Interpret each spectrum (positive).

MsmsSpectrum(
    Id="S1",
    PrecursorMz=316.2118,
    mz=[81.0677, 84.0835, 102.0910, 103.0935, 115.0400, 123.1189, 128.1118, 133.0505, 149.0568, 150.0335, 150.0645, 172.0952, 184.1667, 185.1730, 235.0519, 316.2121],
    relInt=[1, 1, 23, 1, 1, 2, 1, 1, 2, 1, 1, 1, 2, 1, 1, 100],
    assignment=["", "", "C5H12NO+", "", "", "", "", "", "", "", "", "", "", "", "", "precursor"]
)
Ion C16H30NO5+, likely [M+H]+ of C16H29NO5; structure open. A better scan would help confirm this. Elutes at 2.2 min.
Chance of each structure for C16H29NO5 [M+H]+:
  COC(=O)CCC(=O)OCCN1C(C)(C)CC(O)CC1(C)C 0.17
  COC(=O)CCC(=O)OC1CC(C)(C)N(CCO)C(C)(C)C1 (in silico) 0.04
  not listed 0.79

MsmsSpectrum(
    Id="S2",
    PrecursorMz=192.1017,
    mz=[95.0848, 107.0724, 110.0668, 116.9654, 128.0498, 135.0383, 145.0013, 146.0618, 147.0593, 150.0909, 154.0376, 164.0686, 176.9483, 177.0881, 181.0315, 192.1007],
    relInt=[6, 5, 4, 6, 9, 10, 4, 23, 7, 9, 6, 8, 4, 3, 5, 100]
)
Ion formula probably C11H14NO2+. Elutes at 2.3 min.

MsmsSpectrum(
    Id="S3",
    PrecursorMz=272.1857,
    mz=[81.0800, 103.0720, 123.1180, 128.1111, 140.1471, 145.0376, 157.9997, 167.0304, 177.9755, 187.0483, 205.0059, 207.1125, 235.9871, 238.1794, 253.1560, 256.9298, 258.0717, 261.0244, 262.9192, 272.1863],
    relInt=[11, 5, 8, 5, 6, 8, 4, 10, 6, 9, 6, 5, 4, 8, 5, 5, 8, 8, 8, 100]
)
Ion formula probably C14H26NO4+. A better scan would help confirm this. Elutes at 2.3 min.
